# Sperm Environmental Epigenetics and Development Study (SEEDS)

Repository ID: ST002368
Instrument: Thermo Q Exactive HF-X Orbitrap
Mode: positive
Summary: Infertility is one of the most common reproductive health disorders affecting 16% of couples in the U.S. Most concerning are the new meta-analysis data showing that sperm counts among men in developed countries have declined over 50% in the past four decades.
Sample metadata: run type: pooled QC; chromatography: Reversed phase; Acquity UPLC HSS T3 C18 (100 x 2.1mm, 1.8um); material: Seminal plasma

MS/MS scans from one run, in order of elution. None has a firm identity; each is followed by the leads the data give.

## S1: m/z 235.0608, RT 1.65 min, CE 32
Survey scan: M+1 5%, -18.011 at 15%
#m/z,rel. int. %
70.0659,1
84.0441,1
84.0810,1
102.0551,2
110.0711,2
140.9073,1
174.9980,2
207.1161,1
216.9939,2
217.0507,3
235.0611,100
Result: Losses from the precursor: H2O to 217.0507. Low-mass fragments fit 110.0711 C5H8N3+, 102.0551 C4H8NO2+, 84.0810 C5H10N+, 84.0441 C4H6NO+. Formula: undetermined. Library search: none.

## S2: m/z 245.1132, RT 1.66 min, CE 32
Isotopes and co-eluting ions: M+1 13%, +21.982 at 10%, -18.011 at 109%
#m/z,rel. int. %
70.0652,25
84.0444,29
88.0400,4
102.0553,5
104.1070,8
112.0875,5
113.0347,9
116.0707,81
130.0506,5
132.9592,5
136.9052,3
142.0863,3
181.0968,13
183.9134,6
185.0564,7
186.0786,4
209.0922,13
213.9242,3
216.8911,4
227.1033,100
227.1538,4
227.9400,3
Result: [M+H]+ of C10H16N2O5; a weak lead is Glu-Pro, NC(CCC(=O)O)C(=O)N1CCCC1C(=O)O or something close to it. Class: Carboxylic acids and derivatives.
Ranked candidates for C10H16N2O5 [M+H]+: Glu-Pro, NC(CCC(=O)O)C(=O)N1CCCC1C(=O)O, p=61%; not listed, p=39%
Peak formulas, by exact mass: m/z 227.1033 C10H15N2O4+ (loss of H2O); m/z 209.0922 C10H13N2O3+ (loss of 2 H2O); m/z 185.0564 C7H9N2O4+ (loss of C3H8O); m/z 181.0968 C9H13N2O2+ (loss of CH2O2 + H2O); m/z 130.0506 C5H8NO3+ (loss of C5H9NO2); m/z 116.0707 C5H10NO2+ (loss of C5H7NO3); m/z 113.0347 C4H5N2O2+ (loss of C6H12O3); m/z 104.1070 C5H14NO+ (loss of C5H3NO4); m/z 102.0553 C4H8NO2+ (loss of C6H9NO3); m/z 88.0400 C3H6NO2+ (loss of C7H11NO3); m/z 84.0444 C4H6NO+ (loss of C6H11NO4); m/z 70.0652 C4H8N+ (loss of C6H9NO5)

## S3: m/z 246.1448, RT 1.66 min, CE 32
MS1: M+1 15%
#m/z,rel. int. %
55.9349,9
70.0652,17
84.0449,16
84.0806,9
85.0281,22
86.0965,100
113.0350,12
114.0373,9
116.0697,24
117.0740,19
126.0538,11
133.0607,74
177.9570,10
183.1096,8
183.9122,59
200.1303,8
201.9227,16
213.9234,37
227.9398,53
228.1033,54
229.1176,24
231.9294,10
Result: Losses from the precursor: NH3 to 229.1176. Low-mass fragments fit 113.0350 C4H5N2O2+, 86.0965 C5H12N+, 85.0281 C4H5O2+, 84.0806 C5H10N+, 84.0449 C4H6NO+, 70.0652 C4H8N+. Formula: undetermined. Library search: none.
